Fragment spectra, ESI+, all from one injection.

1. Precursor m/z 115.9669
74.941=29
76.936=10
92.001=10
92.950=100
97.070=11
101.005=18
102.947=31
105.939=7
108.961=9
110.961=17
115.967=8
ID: Reads as inorganic or metal-containing ion. Retention time: 283 s.

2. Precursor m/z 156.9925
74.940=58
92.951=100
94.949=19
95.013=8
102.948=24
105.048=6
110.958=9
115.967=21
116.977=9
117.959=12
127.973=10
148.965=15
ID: Reads as inorganic or metal-containing ion. Retention time: 252 s.

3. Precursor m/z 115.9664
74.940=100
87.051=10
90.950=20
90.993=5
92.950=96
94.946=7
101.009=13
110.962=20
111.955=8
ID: Reads as inorganic or metal-containing ion. Retention time: 175 s.

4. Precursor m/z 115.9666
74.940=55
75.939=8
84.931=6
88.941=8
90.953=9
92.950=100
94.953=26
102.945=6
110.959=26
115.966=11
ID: Reads as inorganic or metal-containing ion. Retention time: 208 s.

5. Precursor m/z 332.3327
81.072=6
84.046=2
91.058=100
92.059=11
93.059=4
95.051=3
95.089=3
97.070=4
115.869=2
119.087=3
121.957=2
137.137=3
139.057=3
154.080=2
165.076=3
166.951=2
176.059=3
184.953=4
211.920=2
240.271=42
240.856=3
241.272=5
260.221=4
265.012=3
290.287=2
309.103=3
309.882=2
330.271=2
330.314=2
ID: Ion formula probably C23H42N+. This scan alone may not settle the call. Some main peaks are unassigned, so the spectrum may be mixed. Retention time: 167 s.

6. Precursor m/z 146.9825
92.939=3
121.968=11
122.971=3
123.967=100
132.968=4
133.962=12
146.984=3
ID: Reads as inorganic or metal-containing ion. Retention time: 171 s.

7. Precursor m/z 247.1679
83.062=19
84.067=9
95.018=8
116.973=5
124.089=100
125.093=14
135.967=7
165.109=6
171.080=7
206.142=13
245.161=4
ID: Possibly a dimer of the ion at 124.089. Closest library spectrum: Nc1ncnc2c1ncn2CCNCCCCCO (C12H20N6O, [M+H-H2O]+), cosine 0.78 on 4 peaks; too weak to name it. Retention time: 219 s.

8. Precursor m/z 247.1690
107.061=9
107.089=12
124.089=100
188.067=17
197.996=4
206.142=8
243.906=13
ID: Possibly a dimer of the ion at 124.089. Candidate ion formulas, none certain: C16H23O2+ 0.12. Retention time: 185 s.

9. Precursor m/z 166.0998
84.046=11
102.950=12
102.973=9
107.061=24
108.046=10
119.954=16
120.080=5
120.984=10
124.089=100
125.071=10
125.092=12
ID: Losses from the precursor: C2H2O to 124.089. Retention time: 235 s.

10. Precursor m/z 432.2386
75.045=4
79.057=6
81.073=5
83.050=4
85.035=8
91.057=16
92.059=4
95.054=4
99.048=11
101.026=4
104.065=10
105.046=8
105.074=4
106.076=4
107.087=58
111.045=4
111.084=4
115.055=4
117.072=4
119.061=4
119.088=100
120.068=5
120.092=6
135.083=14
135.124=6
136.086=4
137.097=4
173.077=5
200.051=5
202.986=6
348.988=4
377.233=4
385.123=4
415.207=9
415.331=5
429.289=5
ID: Ion formula probably C24H34NO6+. This scan alone may not settle the call. Some main peaks are unassigned, so the spectrum may be mixed. Retention time: 159 s.

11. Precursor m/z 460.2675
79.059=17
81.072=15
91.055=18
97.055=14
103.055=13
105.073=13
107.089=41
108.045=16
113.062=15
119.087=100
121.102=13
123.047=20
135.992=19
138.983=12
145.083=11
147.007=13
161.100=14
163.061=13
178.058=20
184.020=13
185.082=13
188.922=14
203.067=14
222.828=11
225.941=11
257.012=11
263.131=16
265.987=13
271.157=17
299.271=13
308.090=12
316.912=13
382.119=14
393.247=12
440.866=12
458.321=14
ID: Unassigned. Retention time: 161 s.

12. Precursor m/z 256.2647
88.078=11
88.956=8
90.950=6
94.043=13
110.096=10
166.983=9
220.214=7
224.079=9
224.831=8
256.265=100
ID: Ion formula probably C16H34NO+. May be an in-source fragment. Retention time: 199 s.

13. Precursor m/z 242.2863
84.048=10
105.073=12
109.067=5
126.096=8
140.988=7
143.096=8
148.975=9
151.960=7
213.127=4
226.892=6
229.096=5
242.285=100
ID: Ion formula probably C16H36N+. This scan alone may not settle the call. Retention time: 161 s.

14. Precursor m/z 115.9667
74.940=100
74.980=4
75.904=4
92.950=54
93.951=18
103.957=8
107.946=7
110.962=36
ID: Reads as inorganic or metal-containing ion. Retention time: 241 s.

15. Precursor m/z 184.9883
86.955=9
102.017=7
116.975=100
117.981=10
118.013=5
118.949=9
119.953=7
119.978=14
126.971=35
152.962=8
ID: Reads as inorganic or metal-containing ion. Retention time: 243 s.

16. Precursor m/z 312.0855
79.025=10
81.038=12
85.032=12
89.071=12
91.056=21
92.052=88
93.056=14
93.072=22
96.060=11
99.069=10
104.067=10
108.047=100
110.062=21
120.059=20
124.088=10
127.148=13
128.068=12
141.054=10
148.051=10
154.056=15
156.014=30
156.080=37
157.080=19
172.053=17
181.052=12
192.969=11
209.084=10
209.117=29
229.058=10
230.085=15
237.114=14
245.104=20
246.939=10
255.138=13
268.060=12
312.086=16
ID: Likely Sulfadimethoxine, COc1cc(NS(=O)(=O)c2ccc(N)cc2)nc(OC)n1 (C12H14N4O4S, [M+H]+). Likely class: Benzene and substituted derivatives. The selected precursor is its M+1 isotope peak. Retention time: 158 s.

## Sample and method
Mass spectrometer: maXis
Run type: blank
Project: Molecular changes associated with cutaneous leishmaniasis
